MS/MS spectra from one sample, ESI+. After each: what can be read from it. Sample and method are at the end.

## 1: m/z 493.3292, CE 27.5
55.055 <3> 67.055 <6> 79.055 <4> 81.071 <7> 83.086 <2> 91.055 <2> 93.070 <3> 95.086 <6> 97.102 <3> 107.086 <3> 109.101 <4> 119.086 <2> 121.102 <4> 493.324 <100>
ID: By mass alone: 121.102 C9H13+, 119.086 C9H11+, 109.101 C8H13+, 107.086 C8H11+, 97.102 C7H13+, 95.086 C7H11+, 93.070 C7H9+, 91.055 C7H7+, 83.086 C6H11+, 81.071 C6H9+, 79.055 C6H7+. Possible markers: 91.055 (benzyl or tropylium). No formula scored well. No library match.

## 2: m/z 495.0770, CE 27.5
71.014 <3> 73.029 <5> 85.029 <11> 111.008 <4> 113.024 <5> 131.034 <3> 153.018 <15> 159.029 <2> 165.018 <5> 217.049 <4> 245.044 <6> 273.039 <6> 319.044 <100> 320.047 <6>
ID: [M+H]+ of C21H18O14; a weak lead is Myricetin 3-glucuronide, O=C(O)C1OC(Oc2c(-c3cc(O)c(O)c(O)c3)oc3cc(O)cc(O)c3c2=O)C(O)C(O)C1O or something close to it.
Structure candidates for C21H18O14 [M+H]+, most likely first: 0.65 Myricetin 3-glucuronide, O=C(O)C1OC(Oc2c(-c3cc(O)c(O)c(O)c3)oc3cc(O)cc(O)c3c2=O)C(O)C(O)C1O | 0.35 none of these
Fragment ions: 319.044 C15H11O8+ | 273.039 C14H9O6+ | 245.044 C13H9O5+ | 217.049 C12H9O4+ | 165.018 C8H5O4+ | 153.018 C7H5O4+ | 113.024 C5H5O3+ | 85.029 C4H5O2+ | 73.029 C3H5O2+

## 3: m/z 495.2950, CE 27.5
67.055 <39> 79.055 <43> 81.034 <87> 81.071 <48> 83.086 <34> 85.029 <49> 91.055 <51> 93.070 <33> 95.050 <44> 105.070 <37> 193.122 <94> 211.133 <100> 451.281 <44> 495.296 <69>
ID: Tentative composition C27H43O8+.
Fragment ions: 495.296 C27H43O8+ (precursor) | 211.133 C12H19O3+ | 193.122 C12H17O2+ | 105.070 C8H9+ | 95.050 C6H7O+ | 93.070 C7H9+ | 91.055 C7H7+ | 85.029 C4H5O2+ | 83.086 C6H11+ | 81.071 C6H9+ | 81.034 C5H5O+ | 79.055 C6H7+ | 67.055 C5H7+

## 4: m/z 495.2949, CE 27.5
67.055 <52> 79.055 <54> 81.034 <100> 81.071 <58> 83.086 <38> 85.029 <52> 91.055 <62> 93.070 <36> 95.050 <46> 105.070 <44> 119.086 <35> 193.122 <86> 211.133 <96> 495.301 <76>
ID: Candidate ion formulas, none certain: C27H43O8+ (90% of fragment height). Assuming C27H43O8+: fragments: 211.133 C12H19O3+, 193.122 C12H17O2+, 119.086 C9H11+, 105.070 C8H9+, 95.050 C6H7O+, 93.070 C7H9+, 91.055 C7H7+, 85.029 C4H5O2+, 83.086 C6H11+, 81.071 C6H9+, 81.034 C5H5O+, 79.055 C6H7+, 67.055 C5H7+. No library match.

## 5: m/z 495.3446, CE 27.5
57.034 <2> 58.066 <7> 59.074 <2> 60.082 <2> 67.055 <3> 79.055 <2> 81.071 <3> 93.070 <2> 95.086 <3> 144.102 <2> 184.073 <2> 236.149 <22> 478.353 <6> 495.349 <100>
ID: By mass alone: 144.102 C7H14NO2+, 95.086 C7H11+, 93.070 C7H9+, 81.071 C6H9+, 79.055 C6H7+. No formula scored well. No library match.

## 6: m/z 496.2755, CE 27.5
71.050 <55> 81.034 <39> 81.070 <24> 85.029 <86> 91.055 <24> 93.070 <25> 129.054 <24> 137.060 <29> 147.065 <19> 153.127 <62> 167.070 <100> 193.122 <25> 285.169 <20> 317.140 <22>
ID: Likely formula C22H38O11 ([M+NH4]+, ion C22H42NO11+).
Fragment ions: 285.169 C15H25O5+ | 193.122 C12H17O2+ | 167.070 C9H11O3+ | 153.127 C10H17O+ | 147.065 C6H11O4+ | 137.060 C8H9O2+ | 129.054 C6H9O3+ | 93.070 C7H9+ | 91.055 C7H7+ | 85.029 C4H5O2+ | 81.070 C6H9+ | 81.034 C5H5O+ | 71.050 C4H7O+

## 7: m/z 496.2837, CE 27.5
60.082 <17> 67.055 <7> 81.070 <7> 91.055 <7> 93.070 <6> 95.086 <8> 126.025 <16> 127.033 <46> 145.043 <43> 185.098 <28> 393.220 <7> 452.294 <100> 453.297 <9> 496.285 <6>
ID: Neutral losses: CO2 to 452.294. By mass alone: 95.086 C7H11+, 93.070 C7H9+, 91.055 C7H7+, 81.070 C6H9+. Candidate ion formulas, none certain: C25H42N3O5S+ (83% of fragment height). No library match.

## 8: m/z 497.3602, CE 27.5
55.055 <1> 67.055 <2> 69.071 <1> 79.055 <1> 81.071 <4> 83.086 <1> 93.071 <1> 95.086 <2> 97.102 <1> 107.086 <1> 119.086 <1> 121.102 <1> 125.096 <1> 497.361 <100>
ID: Likely formula C30H50O4 ([M+Na]+, ion C30H50NaO4+).
Fragment ions: 497.361 C30H50NaO4+ (precursor) | 125.096 C8H13O+ | 121.102 C9H13+ | 119.086 C9H11+ | 107.086 C8H11+ | 97.102 C7H13+ | 95.086 C7H11+ | 93.071 C7H9+ | 83.086 C6H11+ | 81.071 C6H9+ | 79.055 C6H7+ | 69.071 C5H9+ | 67.055 C5H7+ | 55.055 C4H7+

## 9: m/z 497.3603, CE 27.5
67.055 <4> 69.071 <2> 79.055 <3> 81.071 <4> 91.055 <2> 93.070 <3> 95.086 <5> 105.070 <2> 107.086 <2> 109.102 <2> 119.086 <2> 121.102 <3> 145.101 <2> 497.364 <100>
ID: By mass alone: 121.102 C9H13+, 119.086 C9H11+, 109.102 C8H13+, 107.086 C8H11+, 105.070 C8H9+, 95.086 C7H11+, 93.070 C7H9+. No formula scored well. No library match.

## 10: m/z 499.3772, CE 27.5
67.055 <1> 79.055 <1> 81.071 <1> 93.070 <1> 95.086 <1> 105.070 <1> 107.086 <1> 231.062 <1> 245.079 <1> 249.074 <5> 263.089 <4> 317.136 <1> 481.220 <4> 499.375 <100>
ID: By mass alone: 107.086 C8H11+, 105.070 C8H9+, 95.086 C7H11+, 93.070 C7H9+, 81.071 C6H9+. No formula scored well. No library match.

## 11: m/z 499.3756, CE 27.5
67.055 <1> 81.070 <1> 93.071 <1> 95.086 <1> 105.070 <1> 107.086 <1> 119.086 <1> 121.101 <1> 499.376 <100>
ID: Tentative composition C30H52NaO4+.
Fragment ions: 499.376 C30H52NaO4+ (precursor) | 121.101 C9H13+ | 119.086 C9H11+ | 107.086 C8H11+ | 105.070 C8H9+ | 95.086 C7H11+ | 93.071 C7H9+ | 81.070 C6H9+ | 67.055 C5H7+

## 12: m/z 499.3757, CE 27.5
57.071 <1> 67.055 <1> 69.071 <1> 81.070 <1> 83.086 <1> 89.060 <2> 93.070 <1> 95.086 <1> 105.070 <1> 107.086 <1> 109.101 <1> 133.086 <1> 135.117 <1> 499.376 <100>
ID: Tentative composition C30H52NaO4+.
Fragment ions: 499.376 C30H52NaO4+ (precursor) | 135.117 C10H15+ | 109.101 C8H13+ | 107.086 C8H11+ | 105.070 C8H9+ | 95.086 C7H11+ | 93.070 C7H9+ | 83.086 C6H11+ | 81.070 C6H9+ | 69.071 C5H9+ | 67.055 C5H7+ | 57.071 C4H9+

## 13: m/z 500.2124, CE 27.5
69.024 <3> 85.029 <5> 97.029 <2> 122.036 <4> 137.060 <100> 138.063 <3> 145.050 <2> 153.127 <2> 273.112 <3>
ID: [M+NH4]+ of C23H30O11; a weak lead is COc1cc(C(CO)C(O)c2ccc(OC3OC(CO)C(O)C(O)C3O)c(OC)c2)ccc1O or something close to it.
Structure candidates for C23H30O11 [M+NH4]+, most likely first: 0.12 Hovetrichoside A, COc1cc(C(CO)C(OC2OC(CO)C(O)C(O)C2O)c2ccc(O)c(OC)c2)ccc1O | 0.11 COc1cc(C(CO)C(O)c2ccc(OC3OC(CO)C(O)C(O)C3O)c(OC)c2)ccc1O | 0.77 none of these
Fragment ions: 137.060 C8H9O2+ | 85.029 C4H5O2+

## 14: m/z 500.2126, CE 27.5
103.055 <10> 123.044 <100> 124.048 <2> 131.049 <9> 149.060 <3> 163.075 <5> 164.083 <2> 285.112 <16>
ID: Tentative composition C23H34NO11+.
Fragment ions: 163.075 C10H11O2+ | 131.049 C9H7O+ | 123.044 C7H7O2+ | 103.055 C8H7+

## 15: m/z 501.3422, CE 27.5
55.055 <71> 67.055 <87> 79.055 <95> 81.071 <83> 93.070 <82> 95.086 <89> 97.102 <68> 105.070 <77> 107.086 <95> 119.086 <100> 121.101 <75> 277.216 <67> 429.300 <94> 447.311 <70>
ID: Tentative composition C27H49O8+.
Fragment ions: 447.311 C27H43O5+ (3 H2O lost) | 429.300 C27H41O4+ (H8O4 lost) | 277.216 C18H29O2+ | 121.101 C9H13+ | 119.086 C9H11+ | 107.086 C8H11+ | 105.070 C8H9+ | 97.102 C7H13+ | 95.086 C7H11+ | 93.070 C7H9+ | 81.071 C6H9+ | 79.055 C6H7+ | 67.055 C5H7+ | 55.055 C4H7+

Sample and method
Organism listed for the study: Callistemon rigidus
Instrument: Q Exactive
Data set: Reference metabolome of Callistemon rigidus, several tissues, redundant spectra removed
